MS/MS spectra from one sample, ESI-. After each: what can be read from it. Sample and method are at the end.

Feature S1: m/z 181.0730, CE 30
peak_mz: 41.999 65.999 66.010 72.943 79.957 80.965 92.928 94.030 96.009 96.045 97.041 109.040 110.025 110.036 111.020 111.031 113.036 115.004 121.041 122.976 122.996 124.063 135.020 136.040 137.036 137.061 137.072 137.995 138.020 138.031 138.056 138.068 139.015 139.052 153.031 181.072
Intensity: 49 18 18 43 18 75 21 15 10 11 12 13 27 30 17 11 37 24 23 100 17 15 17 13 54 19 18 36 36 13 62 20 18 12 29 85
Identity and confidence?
Small ions: 139.052 C6H7N2O2-, 138.068 C6H8N3O-, 138.056 C7H8NO2-, 138.031 C5H4N3O2-, 137.072 C7H9N2O-, 136.040 C7H6NO2-, 113.036 C4H5N2O2-, 111.020 C4H3N2O2-, 110.036 C4H4N3O-, 110.025 C5H4NO2-, 109.040 C5H5N2O-, 97.041 C4H5N2O-, 96.045 C5H6NO-, 96.009 C4H2NO2-, 94.030 C5H4NO-. No confident formula. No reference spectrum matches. The spectrum may be mixed. Elutes at 97 s.

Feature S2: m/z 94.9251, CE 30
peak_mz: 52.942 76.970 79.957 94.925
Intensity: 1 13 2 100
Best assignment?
Likely inorganic or metal-containing ion. This scan alone may not settle the call. (p = 0.78). Elutes at 97 s.

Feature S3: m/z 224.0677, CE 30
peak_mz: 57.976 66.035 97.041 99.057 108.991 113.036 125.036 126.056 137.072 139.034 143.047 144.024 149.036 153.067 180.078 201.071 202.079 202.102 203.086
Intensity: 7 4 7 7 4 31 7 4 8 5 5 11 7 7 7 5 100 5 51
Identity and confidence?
Ion formula probably C9H10N3O4-. Much of the strong signal is not assigned to this ion. Elutes at 96 s.

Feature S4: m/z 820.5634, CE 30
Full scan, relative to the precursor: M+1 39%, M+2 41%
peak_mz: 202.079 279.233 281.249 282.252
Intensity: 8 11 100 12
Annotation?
Ion formula probably C44H84ClNO8P-. (p = 0.51). Elutes at 95 s.
Fragment ions: m/z 279.233 C18H31O2-; m/z 281.249 C18H33O2-

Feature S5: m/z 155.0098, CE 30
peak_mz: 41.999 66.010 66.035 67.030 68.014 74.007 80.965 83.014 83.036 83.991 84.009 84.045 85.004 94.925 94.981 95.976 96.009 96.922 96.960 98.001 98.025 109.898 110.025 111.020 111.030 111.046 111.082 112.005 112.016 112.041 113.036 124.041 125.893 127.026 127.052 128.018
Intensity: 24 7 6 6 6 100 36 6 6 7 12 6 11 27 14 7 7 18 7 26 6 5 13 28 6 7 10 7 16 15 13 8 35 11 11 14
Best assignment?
C5H3N2O4-; most likely C5H4N2O4 as [M-H]-. No structure assigned. Much of the strong signal is not assigned to this ion. Elutes at 94 s.

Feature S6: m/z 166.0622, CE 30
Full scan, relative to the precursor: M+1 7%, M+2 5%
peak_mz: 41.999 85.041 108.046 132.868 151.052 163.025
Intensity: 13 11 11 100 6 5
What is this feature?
The ion is C7H8N3O2-. This scan alone may not settle the call. Much of the strong signal is not assigned to this ion. Elutes at 97 s.

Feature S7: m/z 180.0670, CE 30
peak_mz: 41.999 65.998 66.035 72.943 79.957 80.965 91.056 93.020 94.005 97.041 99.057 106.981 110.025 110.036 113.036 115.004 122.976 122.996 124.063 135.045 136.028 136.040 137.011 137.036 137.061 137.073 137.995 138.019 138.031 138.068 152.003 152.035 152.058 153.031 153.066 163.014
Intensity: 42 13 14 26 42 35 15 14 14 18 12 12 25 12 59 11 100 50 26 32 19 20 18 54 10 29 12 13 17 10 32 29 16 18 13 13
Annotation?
Ion formula probably C9H10NO3-. This scan alone may not settle the call. Elutes at 95 s.

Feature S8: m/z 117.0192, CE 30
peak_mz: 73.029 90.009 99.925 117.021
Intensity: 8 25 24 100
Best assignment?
The ion is C4H5O4-. Elutes at 95 s.

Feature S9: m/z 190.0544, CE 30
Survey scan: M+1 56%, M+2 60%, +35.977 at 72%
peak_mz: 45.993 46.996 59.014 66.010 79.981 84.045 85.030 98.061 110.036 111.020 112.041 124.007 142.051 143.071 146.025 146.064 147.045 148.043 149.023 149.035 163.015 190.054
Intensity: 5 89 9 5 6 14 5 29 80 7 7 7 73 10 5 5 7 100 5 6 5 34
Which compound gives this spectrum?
Precursor loses C2H2O to 148.043, CH4S to 142.051. Small ions: 143.071 C7H11O3-, 142.051 C6H8NO3-, 112.041 C5H6NO2-, 98.061 C5H8NO-, 84.045 C4H6NO-, 59.014 C2H3O2-. No confident formula. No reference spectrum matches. Elutes at 95 s.

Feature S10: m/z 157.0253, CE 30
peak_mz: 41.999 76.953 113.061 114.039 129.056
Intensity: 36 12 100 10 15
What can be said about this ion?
Ion formula probably C5H5N2O4-. Much of the strong signal is not assigned to this ion. Elutes at 96 s.

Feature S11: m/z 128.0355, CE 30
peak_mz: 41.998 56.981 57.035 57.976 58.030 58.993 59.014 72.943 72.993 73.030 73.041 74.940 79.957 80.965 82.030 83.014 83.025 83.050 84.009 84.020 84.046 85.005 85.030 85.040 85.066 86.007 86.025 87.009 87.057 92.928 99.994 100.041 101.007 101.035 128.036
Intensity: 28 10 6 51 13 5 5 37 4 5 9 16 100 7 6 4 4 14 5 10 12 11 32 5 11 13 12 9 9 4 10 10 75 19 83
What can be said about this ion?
The ion is C5H6NO3-. The spectrum may be mixed. Elutes at 96 s.

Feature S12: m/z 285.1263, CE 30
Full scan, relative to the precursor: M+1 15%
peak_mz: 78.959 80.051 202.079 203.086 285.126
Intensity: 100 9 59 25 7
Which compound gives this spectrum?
Ion formula probably C14H22O4P-. Class: Organic phosphoric acids and derivatives. (p = 0.64). Elutes at 95 s.
Fragment ions: m/z 78.959 O3P-; m/z 285.126 C14H22O4P- (precursor)
Chance of each structure for C14H23O4P [M-H]-: (2,4-ditert-butylphenyl) dihydrogen phosphate, CC(C)(C)c1ccc(OP(=O)(O)O)c(C(C)(C)C)c1, p=0.15; (4-octylphenyl) dihydrogen phosphate, CCCCCCCCc1ccc(OP(=O)(O)O)cc1, p=0.04; something else, p=0.81

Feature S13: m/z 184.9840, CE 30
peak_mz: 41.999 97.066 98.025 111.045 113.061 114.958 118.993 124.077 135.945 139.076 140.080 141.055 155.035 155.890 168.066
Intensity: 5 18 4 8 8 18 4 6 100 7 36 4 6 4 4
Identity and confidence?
No confident formula. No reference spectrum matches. Elutes at 96 s.

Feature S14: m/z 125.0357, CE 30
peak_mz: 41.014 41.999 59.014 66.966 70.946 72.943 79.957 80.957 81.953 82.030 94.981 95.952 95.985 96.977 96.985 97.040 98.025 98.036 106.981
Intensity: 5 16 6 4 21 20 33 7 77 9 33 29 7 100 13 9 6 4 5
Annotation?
Ion formula probably C5H5N2O2-. The spectrum may be mixed. Elutes at 97 s.

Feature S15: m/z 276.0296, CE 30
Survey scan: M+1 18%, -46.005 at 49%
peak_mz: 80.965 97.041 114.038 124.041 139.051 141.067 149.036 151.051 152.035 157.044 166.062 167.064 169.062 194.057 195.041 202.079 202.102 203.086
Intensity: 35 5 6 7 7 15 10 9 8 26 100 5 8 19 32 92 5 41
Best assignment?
Ion formula probably C8H10N3O6S-. (p = 0.75). Elutes at 94 s.
Fragment ions: m/z 80.965 HO3S-; m/z 97.041 C4H5N2O-; m/z 114.038 C5H8NS-; m/z 124.041 C6H6NO2-; m/z 139.051 C6H7N2O2-; m/z 141.067 C6H9N2O2-; m/z 149.036 C7H5N2O2-; m/z 151.051 C7H7N2O2-; m/z 152.035 C7H6NO3-; m/z 157.044 C6H9N2OS-; m/z 166.062 C7H8N3O2-; m/z 169.062 C7H9N2O3-; m/z 194.057 C8H8N3O3-; m/z 195.041 C8H7N2O4-

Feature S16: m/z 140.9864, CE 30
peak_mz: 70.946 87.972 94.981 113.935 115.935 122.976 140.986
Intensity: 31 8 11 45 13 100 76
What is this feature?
Ion formula probably C2H5O5S-. Class: Organic sulfonic acids and derivatives. (p = 0.80) The spectrum may be mixed. Elutes at 96 s.
Fragment ions: m/z 94.981 CH3O3S-; m/z 122.976 C2H3O4S-; m/z 140.986 C2H5O5S- (precursor)

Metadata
Instrument: Thermo Orbitrap Exploris 120
Run type: pooled QC
Sample: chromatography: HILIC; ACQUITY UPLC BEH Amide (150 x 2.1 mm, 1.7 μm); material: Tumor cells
Project: Comparative Untargeted Metabolomics of TIGAR-Knockout and Control HT29 CL.16E Cells
